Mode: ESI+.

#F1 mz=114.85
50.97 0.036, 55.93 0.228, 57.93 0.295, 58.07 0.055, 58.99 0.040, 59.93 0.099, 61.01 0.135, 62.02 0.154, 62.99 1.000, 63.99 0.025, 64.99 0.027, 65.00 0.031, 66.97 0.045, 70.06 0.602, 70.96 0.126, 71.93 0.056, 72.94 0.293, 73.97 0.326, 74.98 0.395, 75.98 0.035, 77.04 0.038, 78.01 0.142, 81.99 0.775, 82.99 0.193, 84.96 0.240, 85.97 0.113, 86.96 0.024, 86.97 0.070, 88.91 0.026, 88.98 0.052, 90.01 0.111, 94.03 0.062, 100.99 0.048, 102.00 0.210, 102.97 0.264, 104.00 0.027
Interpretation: Reads as inorganic or metal-containing ion. Confidence 0.80. RT = 11.3 min

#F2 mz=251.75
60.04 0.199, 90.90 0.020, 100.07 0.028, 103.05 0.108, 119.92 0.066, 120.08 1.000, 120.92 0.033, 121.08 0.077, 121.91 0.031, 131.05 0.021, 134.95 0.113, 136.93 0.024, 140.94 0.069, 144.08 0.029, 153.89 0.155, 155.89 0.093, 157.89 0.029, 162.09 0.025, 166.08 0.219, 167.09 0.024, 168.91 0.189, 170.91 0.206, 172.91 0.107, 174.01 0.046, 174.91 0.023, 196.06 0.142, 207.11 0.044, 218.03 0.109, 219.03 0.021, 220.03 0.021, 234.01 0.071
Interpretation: Reads as inorganic or metal-containing ion. This scan alone may not settle the call. Confidence 0.78. RT = 11.3 min

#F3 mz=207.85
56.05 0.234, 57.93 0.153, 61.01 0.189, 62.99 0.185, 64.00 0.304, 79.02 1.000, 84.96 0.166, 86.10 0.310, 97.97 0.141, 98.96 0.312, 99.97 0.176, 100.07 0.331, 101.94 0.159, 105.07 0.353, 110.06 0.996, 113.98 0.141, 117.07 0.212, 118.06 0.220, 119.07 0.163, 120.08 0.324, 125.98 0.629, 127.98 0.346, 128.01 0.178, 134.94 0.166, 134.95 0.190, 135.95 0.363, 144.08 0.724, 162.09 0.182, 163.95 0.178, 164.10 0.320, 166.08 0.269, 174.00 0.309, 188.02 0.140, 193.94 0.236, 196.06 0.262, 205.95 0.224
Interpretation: Reads as inorganic or metal-containing ion. This scan alone may not settle the call. Confidence 0.78. RT = 11.3 min

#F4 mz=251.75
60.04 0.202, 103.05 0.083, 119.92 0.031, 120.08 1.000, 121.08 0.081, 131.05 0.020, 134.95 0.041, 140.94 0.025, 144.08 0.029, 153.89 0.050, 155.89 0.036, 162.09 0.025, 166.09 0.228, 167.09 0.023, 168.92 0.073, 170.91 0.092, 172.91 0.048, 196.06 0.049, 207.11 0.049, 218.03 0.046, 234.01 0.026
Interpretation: Reads as inorganic or metal-containing ion. This scan alone may not settle the call. Confidence 0.78. RT = 11.3 min

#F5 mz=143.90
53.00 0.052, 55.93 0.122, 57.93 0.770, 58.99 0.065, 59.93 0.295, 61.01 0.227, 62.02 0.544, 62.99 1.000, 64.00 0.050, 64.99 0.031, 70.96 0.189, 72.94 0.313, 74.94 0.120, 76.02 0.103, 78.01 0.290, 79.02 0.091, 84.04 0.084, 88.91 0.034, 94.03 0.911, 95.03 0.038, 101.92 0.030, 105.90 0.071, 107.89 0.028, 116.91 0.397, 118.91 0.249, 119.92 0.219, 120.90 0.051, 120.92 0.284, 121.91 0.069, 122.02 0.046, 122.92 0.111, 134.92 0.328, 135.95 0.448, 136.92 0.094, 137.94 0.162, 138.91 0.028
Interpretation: Reads as inorganic or metal-containing ion. Confidence 0.80. RT = 11.3 min

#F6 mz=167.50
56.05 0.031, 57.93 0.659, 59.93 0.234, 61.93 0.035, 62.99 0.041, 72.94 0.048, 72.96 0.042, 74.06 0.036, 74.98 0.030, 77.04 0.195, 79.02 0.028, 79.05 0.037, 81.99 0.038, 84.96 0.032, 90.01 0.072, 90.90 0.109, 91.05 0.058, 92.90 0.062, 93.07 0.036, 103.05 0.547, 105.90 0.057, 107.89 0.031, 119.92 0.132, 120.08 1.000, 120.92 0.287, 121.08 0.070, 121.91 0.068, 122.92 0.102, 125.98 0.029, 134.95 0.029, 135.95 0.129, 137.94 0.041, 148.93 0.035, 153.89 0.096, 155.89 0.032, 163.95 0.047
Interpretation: Reads as inorganic or metal-containing ion. This scan alone may not settle the call. Confidence 0.78. RT = 11.3 min

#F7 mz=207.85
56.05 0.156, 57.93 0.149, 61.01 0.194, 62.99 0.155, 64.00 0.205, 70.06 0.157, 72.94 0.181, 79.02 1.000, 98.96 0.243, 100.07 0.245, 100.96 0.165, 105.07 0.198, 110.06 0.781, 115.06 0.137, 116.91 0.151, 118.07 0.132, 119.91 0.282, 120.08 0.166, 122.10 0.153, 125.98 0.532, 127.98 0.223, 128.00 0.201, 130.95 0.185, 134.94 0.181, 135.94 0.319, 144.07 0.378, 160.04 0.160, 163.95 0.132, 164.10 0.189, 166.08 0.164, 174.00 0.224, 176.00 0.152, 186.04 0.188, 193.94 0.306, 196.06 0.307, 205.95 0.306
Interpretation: Reads as inorganic or metal-containing ion. This scan alone may not settle the call. Confidence 0.78. RT = 11.3 min

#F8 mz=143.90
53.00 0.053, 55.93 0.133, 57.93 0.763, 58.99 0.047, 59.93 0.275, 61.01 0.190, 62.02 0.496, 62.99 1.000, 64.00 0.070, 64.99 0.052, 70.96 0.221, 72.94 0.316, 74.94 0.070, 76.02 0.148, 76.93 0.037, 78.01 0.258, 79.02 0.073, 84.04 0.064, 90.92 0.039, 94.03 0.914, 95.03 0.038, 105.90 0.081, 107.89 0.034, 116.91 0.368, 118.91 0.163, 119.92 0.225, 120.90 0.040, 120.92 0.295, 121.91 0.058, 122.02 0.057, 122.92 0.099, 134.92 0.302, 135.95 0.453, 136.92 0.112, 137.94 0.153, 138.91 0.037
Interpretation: Reads as inorganic or metal-containing ion. Confidence 0.80. RT = 11.3 min

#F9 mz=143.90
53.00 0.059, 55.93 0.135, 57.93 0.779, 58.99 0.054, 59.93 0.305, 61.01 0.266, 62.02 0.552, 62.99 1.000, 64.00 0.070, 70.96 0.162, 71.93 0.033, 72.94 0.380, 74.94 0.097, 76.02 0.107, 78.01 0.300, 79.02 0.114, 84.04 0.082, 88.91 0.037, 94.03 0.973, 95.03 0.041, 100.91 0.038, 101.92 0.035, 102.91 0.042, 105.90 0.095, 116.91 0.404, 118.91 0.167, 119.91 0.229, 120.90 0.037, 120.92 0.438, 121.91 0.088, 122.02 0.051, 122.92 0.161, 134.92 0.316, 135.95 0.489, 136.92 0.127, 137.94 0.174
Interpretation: Reads as inorganic or metal-containing ion. Confidence 0.80. RT = 11.3 min

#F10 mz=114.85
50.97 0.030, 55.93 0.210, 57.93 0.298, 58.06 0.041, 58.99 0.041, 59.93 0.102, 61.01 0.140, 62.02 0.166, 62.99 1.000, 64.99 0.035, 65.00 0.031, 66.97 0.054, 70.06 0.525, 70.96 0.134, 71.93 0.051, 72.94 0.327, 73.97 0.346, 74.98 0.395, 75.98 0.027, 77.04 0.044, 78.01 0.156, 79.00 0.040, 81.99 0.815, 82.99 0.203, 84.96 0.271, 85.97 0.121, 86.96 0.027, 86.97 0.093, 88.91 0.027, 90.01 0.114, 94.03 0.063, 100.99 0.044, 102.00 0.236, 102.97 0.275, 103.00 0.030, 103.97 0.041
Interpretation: Reads as inorganic or metal-containing ion. Confidence 0.80. RT = 11.3 min

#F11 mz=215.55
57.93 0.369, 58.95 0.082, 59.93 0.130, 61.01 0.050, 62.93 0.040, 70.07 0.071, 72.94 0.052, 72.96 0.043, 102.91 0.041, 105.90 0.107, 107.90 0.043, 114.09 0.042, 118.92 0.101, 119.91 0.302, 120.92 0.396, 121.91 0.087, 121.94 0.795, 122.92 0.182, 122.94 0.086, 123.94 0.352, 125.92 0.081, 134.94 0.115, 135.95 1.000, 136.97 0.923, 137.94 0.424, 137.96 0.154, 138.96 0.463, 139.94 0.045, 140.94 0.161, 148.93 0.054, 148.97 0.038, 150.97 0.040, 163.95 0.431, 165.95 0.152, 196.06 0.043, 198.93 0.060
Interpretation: Reads as inorganic or metal-containing ion. Confidence 0.80. RT = 11.3 min

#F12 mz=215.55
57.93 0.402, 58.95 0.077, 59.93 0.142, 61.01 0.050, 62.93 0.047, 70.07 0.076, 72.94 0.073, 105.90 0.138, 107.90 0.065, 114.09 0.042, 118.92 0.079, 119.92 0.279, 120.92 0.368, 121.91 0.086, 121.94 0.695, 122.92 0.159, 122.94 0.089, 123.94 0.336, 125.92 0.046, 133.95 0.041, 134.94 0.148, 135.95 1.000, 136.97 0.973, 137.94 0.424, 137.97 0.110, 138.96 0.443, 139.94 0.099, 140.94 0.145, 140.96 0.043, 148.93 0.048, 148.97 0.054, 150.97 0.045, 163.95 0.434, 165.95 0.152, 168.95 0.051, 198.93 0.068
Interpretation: Reads as inorganic or metal-containing ion. Confidence 0.80. RT = 11.3 min

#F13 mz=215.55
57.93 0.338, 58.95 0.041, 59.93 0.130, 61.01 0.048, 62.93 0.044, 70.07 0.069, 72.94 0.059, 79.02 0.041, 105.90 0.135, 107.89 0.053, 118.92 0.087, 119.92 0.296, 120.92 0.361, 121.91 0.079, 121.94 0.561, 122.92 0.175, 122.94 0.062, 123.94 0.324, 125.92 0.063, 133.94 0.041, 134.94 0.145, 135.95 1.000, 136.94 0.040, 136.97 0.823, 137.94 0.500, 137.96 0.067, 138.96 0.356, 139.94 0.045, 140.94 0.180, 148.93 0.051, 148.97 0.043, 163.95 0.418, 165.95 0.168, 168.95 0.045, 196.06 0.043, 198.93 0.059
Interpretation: Reads as inorganic or metal-containing ion. Confidence 0.80. RT = 11.3 min

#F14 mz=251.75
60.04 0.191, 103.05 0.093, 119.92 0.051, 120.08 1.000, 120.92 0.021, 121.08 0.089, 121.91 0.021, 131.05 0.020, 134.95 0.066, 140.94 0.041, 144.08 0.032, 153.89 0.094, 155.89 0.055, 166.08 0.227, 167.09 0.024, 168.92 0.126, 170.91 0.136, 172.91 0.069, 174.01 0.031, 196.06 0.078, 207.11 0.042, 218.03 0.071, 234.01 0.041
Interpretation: Reads as inorganic or metal-containing ion. This scan alone may not settle the call. Confidence 0.78. RT = 11.3 min

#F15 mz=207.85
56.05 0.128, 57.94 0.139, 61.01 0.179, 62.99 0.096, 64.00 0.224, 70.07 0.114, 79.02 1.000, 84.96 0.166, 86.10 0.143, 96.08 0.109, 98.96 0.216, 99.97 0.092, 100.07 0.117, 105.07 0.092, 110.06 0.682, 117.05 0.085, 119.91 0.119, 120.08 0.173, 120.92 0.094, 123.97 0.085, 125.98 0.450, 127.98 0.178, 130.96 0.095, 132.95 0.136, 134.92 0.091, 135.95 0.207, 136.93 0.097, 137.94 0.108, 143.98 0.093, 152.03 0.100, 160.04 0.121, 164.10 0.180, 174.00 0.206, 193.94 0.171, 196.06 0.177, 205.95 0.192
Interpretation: Reads as inorganic or metal-containing ion. This scan alone may not settle the call. Confidence 0.78. RT = 11.3 min

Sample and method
Organism or sample type: Brachypodium distachyon
Instrument: TripleTOF 6600
Preparation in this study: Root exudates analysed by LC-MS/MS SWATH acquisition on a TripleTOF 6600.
Method: LC-MS/MS SWATH, TripleTOF 6600
Material: root exudate
Dataset: Brachypodium distachyon root exudates and untargeted metabolomics
MassIVE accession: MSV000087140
